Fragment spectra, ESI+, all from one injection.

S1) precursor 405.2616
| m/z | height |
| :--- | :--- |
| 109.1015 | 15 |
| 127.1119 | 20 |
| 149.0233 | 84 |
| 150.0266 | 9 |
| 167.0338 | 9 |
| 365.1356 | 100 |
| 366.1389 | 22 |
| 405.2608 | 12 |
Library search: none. No formula scored well. Small ions: 127.1119 C8H15O+, 109.1015 C8H13+. Elutes at 5.3 min.

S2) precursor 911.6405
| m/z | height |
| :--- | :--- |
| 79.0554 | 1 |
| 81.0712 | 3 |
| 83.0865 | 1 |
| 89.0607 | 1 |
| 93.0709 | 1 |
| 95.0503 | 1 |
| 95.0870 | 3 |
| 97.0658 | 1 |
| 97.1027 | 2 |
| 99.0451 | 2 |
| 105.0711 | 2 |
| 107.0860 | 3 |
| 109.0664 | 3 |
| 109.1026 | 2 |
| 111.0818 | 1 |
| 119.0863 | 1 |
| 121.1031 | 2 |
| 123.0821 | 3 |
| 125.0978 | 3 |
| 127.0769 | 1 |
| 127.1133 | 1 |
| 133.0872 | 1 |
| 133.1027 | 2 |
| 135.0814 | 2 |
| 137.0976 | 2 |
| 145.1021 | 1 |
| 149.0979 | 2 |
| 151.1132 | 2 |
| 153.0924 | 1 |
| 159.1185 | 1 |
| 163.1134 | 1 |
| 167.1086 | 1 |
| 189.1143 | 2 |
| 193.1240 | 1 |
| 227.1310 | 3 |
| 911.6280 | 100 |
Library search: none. No formula scored well. Small ions: 119.0863 C9H11+, 107.0860 C8H11+. Elutes at 5.4 min.

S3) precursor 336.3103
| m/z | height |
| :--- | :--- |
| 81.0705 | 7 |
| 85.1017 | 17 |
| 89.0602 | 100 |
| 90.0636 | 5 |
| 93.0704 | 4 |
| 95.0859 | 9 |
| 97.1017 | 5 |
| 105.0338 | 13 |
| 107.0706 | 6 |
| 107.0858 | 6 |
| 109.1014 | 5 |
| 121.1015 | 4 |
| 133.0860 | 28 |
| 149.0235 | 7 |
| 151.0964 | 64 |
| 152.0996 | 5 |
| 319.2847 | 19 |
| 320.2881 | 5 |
Tentatively Triethylene Glycol Monododecyl Ether, CCCCCCCCCCCCOCCOCCOCCO or a related isomer (C18H38O4, [M+NH4]+). Class: Organooxygen compounds. Confidence 0.69. Elutes at 5.4 min.
Possible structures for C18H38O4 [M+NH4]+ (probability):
Triethylene Glycol Monododecyl Ether, CCCCCCCCCCCCOCCOCCOCCO: 69%
2-[2-[2-(10-methylundecoxy)ethoxy]ethoxy]ethanol, CC(C)CCCCCCCCCOCCOCCOCCO: 6%
2-[2-[2-(3-methylundecoxy)ethoxy]ethoxy]ethanol, CCCCCCCCC(C)CCOCCOCCOCCO: 5%
2-[2-[2-(9-methylundecoxy)ethoxy]ethoxy]ethanol, CCC(C)CCCCCCCCOCCOCCOCCO: 4%
2-[2-[2-(5-methylundecoxy)ethoxy]ethoxy]ethanol, CCCCCCC(C)CCCCOCCOCCOCCO: 3%
other: 13%
Peak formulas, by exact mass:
81.0705: C6H9+
85.1017: C6H13+
93.0704: C7H9+
95.0859: C7H11+
97.1017: C7H13+
107.0706: C4H11O3+
107.0858: C8H11+
109.1014: C8H13+
151.0964: C6H15O4+
319.2847: C18H39O4+

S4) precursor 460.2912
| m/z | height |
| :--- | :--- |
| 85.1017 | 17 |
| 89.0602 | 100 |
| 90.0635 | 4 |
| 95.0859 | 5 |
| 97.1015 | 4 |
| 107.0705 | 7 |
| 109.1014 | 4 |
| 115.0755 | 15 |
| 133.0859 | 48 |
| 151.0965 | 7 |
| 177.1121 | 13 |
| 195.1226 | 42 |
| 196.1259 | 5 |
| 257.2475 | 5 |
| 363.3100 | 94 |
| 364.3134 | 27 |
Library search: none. No formula scored well. Small ions: 151.0965 C6H15O4+, 133.0859 C6H13O3+, 115.0755 C6H11O2+, 107.0705 C4H11O3+, 89.0602 C4H9O2+, 85.1017 C6H13+. Elutes at 5.4 min.

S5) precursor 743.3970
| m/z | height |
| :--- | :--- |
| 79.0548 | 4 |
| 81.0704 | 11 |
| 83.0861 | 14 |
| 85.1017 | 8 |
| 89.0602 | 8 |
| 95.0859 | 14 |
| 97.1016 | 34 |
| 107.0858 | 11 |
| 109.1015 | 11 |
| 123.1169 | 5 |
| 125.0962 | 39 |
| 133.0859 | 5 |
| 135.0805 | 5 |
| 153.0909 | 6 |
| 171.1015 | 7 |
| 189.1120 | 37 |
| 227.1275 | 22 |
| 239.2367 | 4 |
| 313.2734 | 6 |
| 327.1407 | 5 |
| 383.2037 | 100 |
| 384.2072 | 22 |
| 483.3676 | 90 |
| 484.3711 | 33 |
Best ion formula, uncertain: C34H64O15P+. Confidence 0.83. Elutes at 5.4 min.
Peak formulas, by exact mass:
79.0548: C6H7+
81.0704: C6H9+
83.0861: C6H11+
85.1017: C6H13+
89.0602: C4H9O2+
95.0859: C7H11+
97.1016: C7H13+
107.0858: C8H11+
109.1015: C8H13+
123.1169: C9H15+
133.0859: C6H13O3+
153.0909: C9H13O2+
171.1015: C9H15O3+
189.1120: C9H17O4+
227.1275: C12H19O4+
239.2367: C16H31O+
313.2734: C19H37O3+
483.3676: C28H51O6+

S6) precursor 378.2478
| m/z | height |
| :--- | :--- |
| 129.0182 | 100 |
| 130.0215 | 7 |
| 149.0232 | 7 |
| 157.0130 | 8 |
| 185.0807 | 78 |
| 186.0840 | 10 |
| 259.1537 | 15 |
[M+NH4]+ of C18H32O7, probably Tributyl citrate, CCCCOC(=O)CC(O)(CC(=O)OCCCC)C(=O)OCCCC. Confidence 0.70. Elutes at 5.4 min.
Possible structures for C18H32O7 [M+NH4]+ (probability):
Tributyl citrate, CCCCOC(=O)CC(O)(CC(=O)OCCCC)C(=O)OCCCC: 70%
tris(2-methylpropyl) 2-hydroxypropane-1,2,3-tricarboxylate, CC(C)COC(=O)CC(O)(CC(=O)OCC(C)C)C(=O)OCC(C)C: 5%
dibutyl 2-(1-butylperoxyethenyl)-2-hydroxybutanedioate, C=C(OOCCCC)C(O)(CC(=O)OCCCC)C(=O)OCCCC: 3%
other: 22%
Peak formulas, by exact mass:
129.0182: C5H5O4+
149.0232: C8H5O3+
157.0130: C6H5O5+
185.0807: C9H13O4+
259.1537: C13H23O5+

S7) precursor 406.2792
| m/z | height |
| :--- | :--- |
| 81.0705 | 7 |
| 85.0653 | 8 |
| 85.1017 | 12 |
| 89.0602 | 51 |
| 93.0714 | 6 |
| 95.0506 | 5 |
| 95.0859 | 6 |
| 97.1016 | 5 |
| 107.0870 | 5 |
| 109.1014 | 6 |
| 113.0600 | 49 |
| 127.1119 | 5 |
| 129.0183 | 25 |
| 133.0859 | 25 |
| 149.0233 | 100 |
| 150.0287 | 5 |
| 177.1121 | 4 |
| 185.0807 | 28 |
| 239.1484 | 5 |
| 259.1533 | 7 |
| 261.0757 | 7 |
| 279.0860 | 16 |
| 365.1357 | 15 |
Best ion formula, uncertain: C20H40NO7+. This spectrum alone may not be enough to confirm it. Confidence 0.62. Elutes at 5.4 min.
Peak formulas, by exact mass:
81.0705: C6H9+
85.0653: C5H9O+
85.1017: C6H13+
89.0602: C4H9O2+
95.0859: C7H11+
97.1016: C7H13+
109.1014: C8H13+
113.0600: C6H9O2+
127.1119: C8H15O+
129.0183: C5H5O4+
133.0859: C6H13O3+
149.0233: C8H5O3+
177.1121: C8H17O4+
185.0807: C9H13O4+
239.1484: C10H23O6+
259.1533: C13H23O5+

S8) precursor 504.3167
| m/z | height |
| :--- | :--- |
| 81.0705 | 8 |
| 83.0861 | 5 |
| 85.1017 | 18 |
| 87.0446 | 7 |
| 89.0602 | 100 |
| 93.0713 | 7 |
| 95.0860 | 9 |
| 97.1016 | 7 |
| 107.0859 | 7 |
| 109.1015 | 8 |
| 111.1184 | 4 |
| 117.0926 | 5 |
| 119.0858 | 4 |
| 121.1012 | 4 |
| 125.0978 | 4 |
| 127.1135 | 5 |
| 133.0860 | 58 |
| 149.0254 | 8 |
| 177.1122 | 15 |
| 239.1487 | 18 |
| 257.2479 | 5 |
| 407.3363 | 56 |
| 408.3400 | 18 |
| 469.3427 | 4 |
Likely C12-alkyl-5-ethoxy-sulfate, CCCCCCCCCCCCOCCOCCOCCOCCOCCOS(=O)(=O)O or a close isomer (C22H46O9S, [M+NH4]+). Class: Organic sulfuric acids and derivatives. Confidence 0.71. Elutes at 5.4 min.
Possible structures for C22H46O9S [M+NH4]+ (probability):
C12-alkyl-5-ethoxy-sulfate, CCCCCCCCCCCCOCCOCCOCCOCCOCCOS(=O)(=O)O: 71%
other: 29%
Peak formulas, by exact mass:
81.0705: C6H9+
83.0861: C6H11+
85.1017: C6H13+
87.0446: C4H7O2+
89.0602: C4H9O2+
95.0860: C7H11+
97.1016: C7H13+
107.0859: C8H11+
109.1015: C8H13+
119.0858: C9H11+
133.0860: C6H13O3+
177.1122: C8H17O4+
239.1487: C10H23O6+
257.2479: C16H33O2+
407.3363: C22H47O6+

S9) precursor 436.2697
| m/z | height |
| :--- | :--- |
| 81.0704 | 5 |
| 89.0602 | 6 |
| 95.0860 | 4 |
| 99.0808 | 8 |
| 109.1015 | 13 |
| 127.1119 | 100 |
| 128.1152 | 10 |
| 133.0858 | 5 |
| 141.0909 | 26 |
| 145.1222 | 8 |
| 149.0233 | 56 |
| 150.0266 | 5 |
Best ion formula, uncertain: C24H38NO6+. Another ion of the same compound would help confirm this. Confidence 0.63. Elutes at 5.4 min.
Peak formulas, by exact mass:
81.0704: C6H9+
95.0860: C7H11+
99.0808: C6H11O+
109.1015: C8H13+
127.1119: C8H15O+
141.0909: C8H13O2+
145.1222: C8H17O2+
149.0233: C8H5O3+

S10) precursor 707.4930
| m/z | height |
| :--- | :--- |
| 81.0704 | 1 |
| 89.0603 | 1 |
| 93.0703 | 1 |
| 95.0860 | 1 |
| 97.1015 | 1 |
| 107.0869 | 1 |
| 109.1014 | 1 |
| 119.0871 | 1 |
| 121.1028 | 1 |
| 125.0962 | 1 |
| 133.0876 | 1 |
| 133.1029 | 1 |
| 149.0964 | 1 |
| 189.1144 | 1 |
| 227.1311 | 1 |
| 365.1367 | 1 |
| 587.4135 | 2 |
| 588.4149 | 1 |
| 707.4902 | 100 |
Likely formula C35H72O12 ([M+Na]+, ion C35H72NaO12+). Another ion of the same compound would help confirm this. Confidence 0.73. Elutes at 5.5 min.
Peak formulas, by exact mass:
81.0704: C6H9+
89.0603: C4H9O2+
93.0703: C7H9+
95.0860: C7H11+
97.1015: C7H13+
109.1014: C8H13+
149.0964: C10H13O+
707.4902: precursor

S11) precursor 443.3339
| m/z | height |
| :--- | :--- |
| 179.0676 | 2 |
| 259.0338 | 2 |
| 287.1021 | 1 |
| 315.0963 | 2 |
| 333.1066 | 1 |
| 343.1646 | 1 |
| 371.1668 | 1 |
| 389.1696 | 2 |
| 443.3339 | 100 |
Ion formula C23H48NaO6+; adduct and structure open. Another ion of the same compound would help confirm this. Elutes at 5.6 min.

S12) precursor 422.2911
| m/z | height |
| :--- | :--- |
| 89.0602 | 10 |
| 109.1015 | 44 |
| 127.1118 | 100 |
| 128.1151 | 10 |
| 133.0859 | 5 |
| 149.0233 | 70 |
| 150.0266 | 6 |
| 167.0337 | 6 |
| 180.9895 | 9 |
Best ion formula, uncertain: C24H40NO5+. Confidence 0.86. Elutes at 5.7 min.
Peak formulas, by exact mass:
109.1015: C8H13+
127.1118: C8H15O+
149.0233: C8H5O3+
167.0337: C8H7O4+

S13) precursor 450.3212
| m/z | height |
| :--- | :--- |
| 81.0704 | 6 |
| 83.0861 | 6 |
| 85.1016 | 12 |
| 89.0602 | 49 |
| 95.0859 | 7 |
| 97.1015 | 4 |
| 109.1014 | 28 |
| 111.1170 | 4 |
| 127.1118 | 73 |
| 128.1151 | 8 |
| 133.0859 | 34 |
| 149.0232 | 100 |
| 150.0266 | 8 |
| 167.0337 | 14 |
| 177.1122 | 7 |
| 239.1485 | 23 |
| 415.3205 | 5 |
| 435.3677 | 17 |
Likely formula C26H40O5 ([M+NH4]+, ion C26H44NO5+). Confidence 0.83. Elutes at 5.7 min.
Peak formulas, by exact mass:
81.0704: C6H9+
83.0861: C6H11+
85.1016: C6H13+
95.0859: C7H11+
97.1015: C7H13+
109.1014: C8H13+
111.1170: C8H15+
127.1118: C8H15O+
149.0232: C8H5O3+
167.0337: C8H7O4+

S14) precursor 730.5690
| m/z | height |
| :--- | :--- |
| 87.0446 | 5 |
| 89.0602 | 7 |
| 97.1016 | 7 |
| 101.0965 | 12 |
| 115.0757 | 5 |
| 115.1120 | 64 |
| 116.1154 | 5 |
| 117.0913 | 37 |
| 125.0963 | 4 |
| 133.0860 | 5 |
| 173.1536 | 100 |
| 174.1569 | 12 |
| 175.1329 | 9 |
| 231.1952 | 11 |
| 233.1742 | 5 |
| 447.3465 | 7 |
Likely formula C37H76O12 ([M+NH4]+, ion C37H80NO12+). Confidence 0.89. Elutes at 5.7 min.
Possible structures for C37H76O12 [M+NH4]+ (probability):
CCCCOCC(C)OCC(C)OCC(C)OCC(C)OCC(C)OCC(C)OCC(C)OCC(C)OCC(C)OCC(C)OCC(C)O: 38%
CCCCOC(C)COC(C)COC(C)COC(C)COC(C)COC(C)COC(C)COC(C)COC(C)COC(C)COC(C)CO: 13%
CCCCOCCCOCCCOCCCOCCCOCCCOCCCOCCCOCCCOCCCOCCCOCCCO: 3%
other: 46%
Peak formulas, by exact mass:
87.0446: C4H7O2+
89.0602: C4H9O2+
97.1016: C7H13+
101.0965: C6H13O+
115.0757: C6H11O2+
115.1120: C7H15O+
117.0913: C6H13O2+
133.0860: C6H13O3+
173.1536: C10H21O2+
175.1329: C9H19O3+
231.1952: C13H27O3+
233.1742: C12H25O4+

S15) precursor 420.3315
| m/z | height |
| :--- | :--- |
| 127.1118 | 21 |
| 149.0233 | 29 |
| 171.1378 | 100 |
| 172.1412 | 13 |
Likely formula C22H42O6 ([M+NH4]+, ion C22H46NO6+). Confidence 0.85. Elutes at 5.7 min.
Possible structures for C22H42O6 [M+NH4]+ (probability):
2-[2-(2-octanoyloxyethoxy)ethoxy]ethyl octanoate, CCCCCCCC(=O)OCCOCCOCCOC(=O)CCCCCCC: 18%
Triethylene glycol bis(2-ethylhexanoate), CCCCC(CC)C(=O)OCCOCCOCCOC(=O)C(CC)CCCC: 5%
Span 40, CCCCCCCCCCCCCCCC(=O)OCC(O)C1OCC(O)C1O: 4%
other: 73%
Peak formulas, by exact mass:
127.1118: C8H15O+
171.1378: C10H19O2+

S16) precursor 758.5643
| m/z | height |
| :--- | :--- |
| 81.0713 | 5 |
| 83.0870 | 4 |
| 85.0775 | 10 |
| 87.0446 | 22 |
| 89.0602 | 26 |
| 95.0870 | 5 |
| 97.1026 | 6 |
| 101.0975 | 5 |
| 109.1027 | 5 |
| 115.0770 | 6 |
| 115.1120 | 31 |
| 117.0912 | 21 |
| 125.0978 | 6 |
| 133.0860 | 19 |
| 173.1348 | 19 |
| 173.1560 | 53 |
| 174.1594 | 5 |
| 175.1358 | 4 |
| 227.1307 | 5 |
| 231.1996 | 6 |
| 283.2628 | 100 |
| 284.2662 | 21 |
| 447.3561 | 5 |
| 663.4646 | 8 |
Tentatively CCCCCCCCCCCCCCCC(=O)OCCOCCOCCOCCOCCOCCOCCOCCOCCOCCOCCO or a related isomer (C38H76O13, [M+NH4]+). A better scan would help confirm this. Confidence 0.56. Elutes at 5.8 min.
Possible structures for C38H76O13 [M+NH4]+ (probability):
CCCCCCCCCCCCCCCC(=O)OCCOCCOCCOCCOCCOCCOCCOCCOCCOCCOCCO: 56%
other: 44%
Peak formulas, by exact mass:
87.0446: C4H7O2+
89.0602: C4H9O2+
115.1120: C7H15O+
117.0912: C6H13O2+
133.0860: C6H13O3+
283.2628: C18H35O2+

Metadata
Source given for the study: Bike
Mass spectrometer: Q Exactive
Preparation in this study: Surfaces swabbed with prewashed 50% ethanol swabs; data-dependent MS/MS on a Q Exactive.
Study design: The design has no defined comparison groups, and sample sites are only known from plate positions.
Extract: 50% ethanol swab
Setting: bike and helmet surfaces
Material: swab of bike, helmet or lock surface
Title: Wide MS Course Human Habitat Group 1
